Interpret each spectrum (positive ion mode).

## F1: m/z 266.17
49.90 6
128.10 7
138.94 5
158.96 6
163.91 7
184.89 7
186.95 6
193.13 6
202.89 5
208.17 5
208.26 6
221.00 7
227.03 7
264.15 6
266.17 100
Tentative composition C13H25NNaO3+. This ion alone may not settle the call. RT 669 s.

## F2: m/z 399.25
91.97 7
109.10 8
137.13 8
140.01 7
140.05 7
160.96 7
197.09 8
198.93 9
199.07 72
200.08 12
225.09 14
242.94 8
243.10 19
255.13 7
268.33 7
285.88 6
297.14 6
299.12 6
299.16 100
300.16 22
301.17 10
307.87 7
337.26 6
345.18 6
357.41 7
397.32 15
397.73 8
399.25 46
C18H40O7P+; most likely C18H39O7P as [M+H]+. No structure assigned. Likely class: Organic phosphoric acids and derivatives. RT 935 s.
Candidates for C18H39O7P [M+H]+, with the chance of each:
- Tri(butoxyethyl)phosphate, CCCCOC(C)OP(=O)(OC(C)OCCCC)OC(C)OCCCC 60%
- tris[1-(2-methylpropoxy)ethyl] phosphate, CC(C)COC(C)OP(=O)(OC(C)OCC(C)C)OC(C)OCC(C)C 7%
- not listed 33%

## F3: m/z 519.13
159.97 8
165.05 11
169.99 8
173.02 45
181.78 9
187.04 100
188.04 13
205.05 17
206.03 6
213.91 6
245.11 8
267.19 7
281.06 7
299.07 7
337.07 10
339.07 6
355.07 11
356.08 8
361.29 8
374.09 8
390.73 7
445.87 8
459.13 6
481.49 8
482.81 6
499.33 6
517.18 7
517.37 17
Tentative composition C26H24NaO10+. RT 1017 s.

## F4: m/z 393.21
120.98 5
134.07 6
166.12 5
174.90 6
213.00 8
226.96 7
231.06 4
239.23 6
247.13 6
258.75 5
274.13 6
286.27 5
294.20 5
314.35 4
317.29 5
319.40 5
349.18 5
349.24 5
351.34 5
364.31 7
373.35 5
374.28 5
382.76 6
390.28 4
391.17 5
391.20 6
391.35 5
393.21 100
Tentative composition C25H29O4+. A better scan would help confirm this. RT 1046 s.

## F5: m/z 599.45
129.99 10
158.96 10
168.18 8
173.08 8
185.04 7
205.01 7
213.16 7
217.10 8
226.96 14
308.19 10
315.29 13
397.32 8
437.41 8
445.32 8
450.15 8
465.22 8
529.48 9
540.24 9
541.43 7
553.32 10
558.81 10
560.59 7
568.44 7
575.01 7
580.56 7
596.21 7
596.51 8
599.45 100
Tentative composition C32H64NaO8+. This ion alone may not settle the call. RT 1058 s.

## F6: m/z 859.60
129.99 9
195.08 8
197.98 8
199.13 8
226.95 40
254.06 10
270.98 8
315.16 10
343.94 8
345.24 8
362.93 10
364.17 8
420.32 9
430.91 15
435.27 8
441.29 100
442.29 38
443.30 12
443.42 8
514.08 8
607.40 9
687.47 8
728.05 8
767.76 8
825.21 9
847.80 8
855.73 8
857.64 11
Tentative composition C52H84NaO8+. A better scan would help confirm this. RT 1175 s.

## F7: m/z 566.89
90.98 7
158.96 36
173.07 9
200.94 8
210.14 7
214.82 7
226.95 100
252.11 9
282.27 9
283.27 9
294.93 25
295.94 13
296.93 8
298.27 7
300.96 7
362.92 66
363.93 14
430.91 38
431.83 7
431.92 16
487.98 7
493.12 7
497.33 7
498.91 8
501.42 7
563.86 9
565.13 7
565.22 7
Reads as inorganic or metal-containing ion. RT 1198 s.

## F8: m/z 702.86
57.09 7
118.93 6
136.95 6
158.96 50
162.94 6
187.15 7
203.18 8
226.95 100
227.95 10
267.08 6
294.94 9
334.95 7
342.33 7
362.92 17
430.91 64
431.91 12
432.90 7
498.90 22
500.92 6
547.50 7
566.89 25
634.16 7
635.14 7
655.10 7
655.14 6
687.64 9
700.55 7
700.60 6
Probably not a sample metabolite as such: salt cluster ion, C10H6O16F6Na9+. RT 1201 s.

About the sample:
Sample origin: Peltigera hymenina (lichen)
MS platform: maXis
Preparation in this study: Lichen surface scraped with a needle, extracted with organic solvent (50:50 acetonitrile/water), analysed by UHPLC on a C18 column with Maxis Q-TOF, positive ESI, data-dependent MS/MS.
Study design: Surface scrapes from 110 spots of a single Peltigera lichen piece were extracted and analysed by LC-MS/MS to map small molecules and assign them to the microbial producers. The runs are spatial samples of one specimen, with no treatment groups.
Run details: extract: 50:50 acetonitrile/water; method: UHPLC C18, Maxis Q-TOF, positive ESI; material: lichen surface scrape
Data set: Peltigera sp Lichen Average Surface Scrape
